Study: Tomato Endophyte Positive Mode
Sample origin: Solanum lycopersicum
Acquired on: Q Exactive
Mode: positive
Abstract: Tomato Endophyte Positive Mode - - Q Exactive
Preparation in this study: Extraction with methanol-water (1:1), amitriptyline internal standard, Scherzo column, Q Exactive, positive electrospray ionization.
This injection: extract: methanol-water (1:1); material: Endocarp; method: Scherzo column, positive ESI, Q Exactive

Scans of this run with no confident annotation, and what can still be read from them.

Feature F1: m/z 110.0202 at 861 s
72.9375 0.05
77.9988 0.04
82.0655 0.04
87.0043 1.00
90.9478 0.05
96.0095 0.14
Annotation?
Reads as magnesium adduct ion (MgC2H4N3O+). Estimated probability 0.92.

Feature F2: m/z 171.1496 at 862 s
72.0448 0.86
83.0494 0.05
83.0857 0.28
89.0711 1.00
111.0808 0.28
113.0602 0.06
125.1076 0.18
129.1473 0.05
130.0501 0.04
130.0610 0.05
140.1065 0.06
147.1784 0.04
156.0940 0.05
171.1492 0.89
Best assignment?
Tentatively 3-Cyclohexyl-1,1-dimethylurea, CN(C)C(=O)NC1CCCCC1 (C9H18N2O, [M+H]+). Estimated probability 0.64.
Candidates for C9H18N2O [M+H]+, with the chance of each: 3-Cyclohexyl-1,1-dimethylurea, CN(C)C(=O)NC1CCCCC1: 64%; something else: 36%
Peaks: 171.1492: precursor; 140.1065: C8H14NO+ (loss of CH5N); 125.1076: C7H13N2+ (loss of C2H6O); 111.0808: C7H11O+ (loss of C2H8N2); 89.0711: C3H9N2O+ (loss of C6H10); 83.0857: C6H11+ (loss of C3H8N2O); 83.0494: C5H7O+ (loss of C4H12N2); 72.0448: C3H6NO+ (loss of C6H13N)

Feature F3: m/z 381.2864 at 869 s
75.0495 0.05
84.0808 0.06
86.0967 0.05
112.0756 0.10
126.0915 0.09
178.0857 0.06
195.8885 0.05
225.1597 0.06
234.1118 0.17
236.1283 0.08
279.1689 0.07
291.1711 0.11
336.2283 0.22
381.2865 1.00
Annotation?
Tentatively CCCCN1C(=O)C(CC(=O)NCCCN(C)C)CC(C(=O)N(C)C)=C1C (C20H36N4O3, [M+H]+). This scan alone may not settle the call. Estimated probability 0.54.
Candidates for C20H36N4O3 [M+H]+, with the chance of each: CCCCN1C(=O)C(CC(=O)NCCCN(C)C)CC(C(=O)N(C)C)=C1C: 54%; something else: 46%
Peaks: 381.2865: precursor; 336.2283: C18H30N3O3+ (loss of C2H7N); 236.1283: C13H18NO3+ (loss of C7H19N3); 225.1597: C12H21N2O2+ (loss of C8H16N2O); 178.0857: C10H12NO2+; 126.0915: C7H12NO+; 112.0756: C6H10NO+; 86.0967: C5H12N+; 84.0808: C5H10N+

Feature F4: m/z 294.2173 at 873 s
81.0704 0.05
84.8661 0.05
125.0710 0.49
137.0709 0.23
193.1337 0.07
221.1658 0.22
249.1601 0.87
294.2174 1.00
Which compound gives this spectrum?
Mass differences fit C2H7N to 249.1601. Fragments with one fitting formula: 137.0709 C7H9N2O+, 125.0710 C6H9N2O+, 81.0704 C6H9+. Ranked ion formulas (unconfirmed): C16H28N3O2+ (93% of fragment height). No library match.

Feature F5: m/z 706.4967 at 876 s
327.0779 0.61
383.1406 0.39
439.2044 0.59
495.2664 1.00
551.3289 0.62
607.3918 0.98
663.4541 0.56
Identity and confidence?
Ranked ion formulas (unconfirmed): C44H69NO4P+ (87% of fragment height). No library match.

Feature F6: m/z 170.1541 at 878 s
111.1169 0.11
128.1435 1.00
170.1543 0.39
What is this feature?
Likely formula C10H19NO ([M+H]+, ion C10H20NO+). Estimated probability 0.89.
Peaks: 170.1543: precursor; 128.1435: C8H18N+ (loss of C2H2O); 111.1169: C8H15+ (loss of C2H5NO)

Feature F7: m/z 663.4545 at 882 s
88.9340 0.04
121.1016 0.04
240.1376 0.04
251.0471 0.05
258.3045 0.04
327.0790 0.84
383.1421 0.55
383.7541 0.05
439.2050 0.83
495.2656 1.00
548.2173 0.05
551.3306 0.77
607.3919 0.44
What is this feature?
Mass differences fit C4H8 to 607.3919. Ranked ion formulas (unconfirmed): C42H64O4P+ (84% of fragment height). The first would be C42H63O4P as [M+H]+. Under C42H64O4P+: fragment formulas: 607.3919 C38H56O4P+, 551.3306 C34H48O4P+, 495.2656 C30H40O4P+, 439.2050 C26H32O4P+, 383.1421 C22H24O4P+, 327.0790 C18H16O4P+, 251.0471 C12H12O4P+, 121.1016 C9H13+. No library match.

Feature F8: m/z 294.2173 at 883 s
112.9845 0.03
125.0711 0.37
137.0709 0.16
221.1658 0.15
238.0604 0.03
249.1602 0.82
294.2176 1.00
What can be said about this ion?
Mass differences fit C2H7N to 249.1602. Ranked ion formulas (unconfirmed): C16H28N3O2+ (86% of fragment height). Under C16H28N3O2+: fragment formulas: 249.1602 C14H21N2O2+, 221.1658 C13H21N2O+, 137.0709 C7H9N2O+, 125.0711 C6H9N2O+. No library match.
